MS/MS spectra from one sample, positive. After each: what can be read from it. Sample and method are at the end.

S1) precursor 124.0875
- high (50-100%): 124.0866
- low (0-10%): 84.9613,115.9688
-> Composition C6H10N3+; not identified further. A better scan would help confirm this. It comes off at 562 s.

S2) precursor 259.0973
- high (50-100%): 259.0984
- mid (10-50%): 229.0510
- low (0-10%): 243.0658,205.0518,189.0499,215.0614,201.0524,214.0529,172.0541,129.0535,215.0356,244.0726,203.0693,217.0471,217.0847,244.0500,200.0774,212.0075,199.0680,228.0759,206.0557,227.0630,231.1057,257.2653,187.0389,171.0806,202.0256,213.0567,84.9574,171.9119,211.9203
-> Ion formula probably C15H15O4+. It comes off at 558 s.

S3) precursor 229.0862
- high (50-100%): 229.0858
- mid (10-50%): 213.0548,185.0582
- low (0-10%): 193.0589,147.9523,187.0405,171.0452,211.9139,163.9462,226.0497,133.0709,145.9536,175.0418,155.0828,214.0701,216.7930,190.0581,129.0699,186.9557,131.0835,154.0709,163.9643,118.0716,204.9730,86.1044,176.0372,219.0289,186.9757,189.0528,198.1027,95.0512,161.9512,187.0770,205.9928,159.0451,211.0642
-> Composition C14H13O3+; not identified further. It comes off at 548 s.

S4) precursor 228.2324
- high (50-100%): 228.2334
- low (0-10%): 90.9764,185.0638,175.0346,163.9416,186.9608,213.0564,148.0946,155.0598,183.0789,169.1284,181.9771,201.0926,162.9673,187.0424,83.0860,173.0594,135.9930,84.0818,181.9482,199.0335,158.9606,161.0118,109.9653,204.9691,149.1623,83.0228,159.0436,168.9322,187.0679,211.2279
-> Ion formula probably C14H30NO+. A better scan would help confirm this. It comes off at 570 s.

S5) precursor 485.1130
- high (50-100%): 485.1120 [C23H21F3N2NaO3S+ precursor]
- mid (10-50%): 223.0655,297.0715
- low (0-10%): 373.1023,461.0046,227.0360,211.0140,299.0607,437.9326,410.7996,151.0370,412.8085,405.4641,228.0430,279.1126,301.0642,238.9263,468.7308,161.1341,226.0507,204.0747,224.0650 [C10H10F3NNa+],283.0518,350.8946,394.7980,300.0623,337.1184,462.1258,270.0003,398.8249,223.0359,404.8300,483.3241,370.3991,447.1324,225.0412
-> Ion formula probably C23H21F3N2NaO3S+. This ion alone may not settle the call. Estimated probability 0.76. It comes off at 547 s.

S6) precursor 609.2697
- high (50-100%): 609.2711 [C35H37N4O6+ precursor]
- mid (10-50%): 591.2595 [C35H35N4O5+ (loss of H2O)]
- low (0-10%): 531.2421 [C33H31N4O3+ (loss of C2H6O3)],559.2316 [C34H31N4O4+ (loss of CH6O2)],550.2546,476.2202,475.2117,489.2291,485.2348,592.2563,477.2220,405.2094,434.2098,462.2069 [C31H28NO3+],507.2474,493.2499 [C32H33N2O3+],504.2520,460.2245,458.2283,459.2166,594.2880,486.2105,549.2563,577.2511,535.2407,461.2007,416.1974,488.2250 [C33H30NO3+],392.2045 [C21H30NO6+],459.2447,449.2318,485.1981,499.2160 [C32H27N4O2+],532.2396 [C30H34N3O6+ (loss of C5H3N)],552.2628,405.1594 [C27H21N2O2+]
-> Ion formula probably C35H37N4O6+. Likely class: Tetrapyrroles and derivatives. Estimated probability 0.63. It comes off at 578 s.

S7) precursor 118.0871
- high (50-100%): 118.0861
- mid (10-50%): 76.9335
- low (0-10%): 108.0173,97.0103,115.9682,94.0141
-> Composition C5H12NO2+; not identified further. A better scan would help confirm this. It comes off at 575 s.

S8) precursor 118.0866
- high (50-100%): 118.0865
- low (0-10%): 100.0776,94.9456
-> Ion formula probably C5H12NO2+. A better scan would help confirm this. It comes off at 539 s.

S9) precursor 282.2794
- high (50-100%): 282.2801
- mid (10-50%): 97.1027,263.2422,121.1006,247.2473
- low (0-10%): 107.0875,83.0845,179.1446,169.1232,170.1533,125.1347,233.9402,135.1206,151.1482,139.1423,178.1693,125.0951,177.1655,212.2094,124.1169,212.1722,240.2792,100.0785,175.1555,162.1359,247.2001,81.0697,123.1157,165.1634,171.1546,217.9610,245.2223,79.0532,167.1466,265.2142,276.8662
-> Ion formula probably C18H36NO+. It comes off at 576 s.

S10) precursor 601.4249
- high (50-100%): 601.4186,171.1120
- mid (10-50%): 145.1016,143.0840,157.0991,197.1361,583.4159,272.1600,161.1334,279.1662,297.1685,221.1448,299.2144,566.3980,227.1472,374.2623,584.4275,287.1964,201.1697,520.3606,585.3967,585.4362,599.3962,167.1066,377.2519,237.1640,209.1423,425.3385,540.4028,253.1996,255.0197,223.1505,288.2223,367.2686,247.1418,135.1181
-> Ion formula probably C40H57O4+. A better scan would help confirm this. Much of the strong signal is not assigned to this ion. It comes off at 567 s.

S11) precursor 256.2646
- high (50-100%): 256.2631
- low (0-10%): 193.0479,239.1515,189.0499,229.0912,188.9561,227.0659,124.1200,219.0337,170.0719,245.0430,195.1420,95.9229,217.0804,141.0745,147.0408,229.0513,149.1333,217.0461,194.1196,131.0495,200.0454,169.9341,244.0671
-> Ion formula probably C16H34NO+. A better scan would help confirm this. It comes off at 545 s.

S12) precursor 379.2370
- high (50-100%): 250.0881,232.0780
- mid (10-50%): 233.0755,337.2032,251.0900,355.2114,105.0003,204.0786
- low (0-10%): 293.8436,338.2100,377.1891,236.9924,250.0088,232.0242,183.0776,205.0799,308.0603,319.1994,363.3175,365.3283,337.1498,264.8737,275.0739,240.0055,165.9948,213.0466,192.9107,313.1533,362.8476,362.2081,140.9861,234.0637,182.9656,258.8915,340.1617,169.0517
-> Composition C24H31N2O2+; not identified further. It comes off at 575 s.

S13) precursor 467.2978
- high (50-100%): 467.2981 [C24H44NaO7+ precursor]
- mid (10-50%): 241.2166 [C15H29O2+],227.0897
- low (0-10%): 242.2211,267.1191 [C12H20NaO5+],245.1353 [C10H22NaO5+],331.2199,109.1038,183.0465,228.0919,373.2360,131.8319,393.4128,83.0811,175.1195,170.0578,459.0308,356.9887,184.9556,324.9598,300.0769,338.1141,85.1012 [C6H13+],460.3988,235.9775,420.9894,441.2415
-> Ion formula probably C24H44NaO7+. This ion alone may not settle the call. Estimated probability 0.83. It comes off at 559 s.

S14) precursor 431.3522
- high (50-100%): 151.0753 [C9H11O2+]
- mid (10-50%): 152.0799,123.0814 [C8H11O+]
- low (0-10%): 413.3577,275.2697,151.0338,428.4427,177.0585,335.0195,422.7293,184.9061,273.2556,367.8852,205.1241,153.1630,263.2323,344.8478,191.1114,177.0849,274.9854,275.1604,337.3293,373.2816,135.0694,321.9743,331.8785,99.9720,176.9585,377.8327,410.9153,289.7932,250.9830,189.0884,408.1559,413.7902
-> Ion formula probably C28H47O3+. Estimated probability 0.64. It comes off at 544 s.

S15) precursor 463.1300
- high (50-100%): 223.0638,225.0425,299.0635
- mid (10-50%): 297.0897,224.0634,339.2849,301.0622,227.0172,461.2575,300.0751,283.0306,385.0705 [C21H15F2O3S+ (loss of C2H7FN2)],183.0402,371.1045,267.0028,198.9241,310.8202
- low (0-10%): 415.3207,167.0002,301.0003,356.0800,135.1169,155.0116,375.8658,193.9820,229.0909,401.1085 [C21H16F3N2O3+ (loss of C2H6S)],421.0038,98.9801,291.1069,337.1053,349.1310,167.0535,253.8838,272.0533,284.0433
-> Ion formula probably C23H22F3N2O3S+. Estimated probability 0.87. It comes off at 547 s.

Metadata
Sample origin: Citrus sinensis
MS platform: maXis 4G
Preparation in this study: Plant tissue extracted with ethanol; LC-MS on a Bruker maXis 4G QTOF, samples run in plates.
Genotype: rootstock: Swingle
Hlb disease rating: 3.5
Strain: Hamlin
Health: Sick
Material: Budwood
Title: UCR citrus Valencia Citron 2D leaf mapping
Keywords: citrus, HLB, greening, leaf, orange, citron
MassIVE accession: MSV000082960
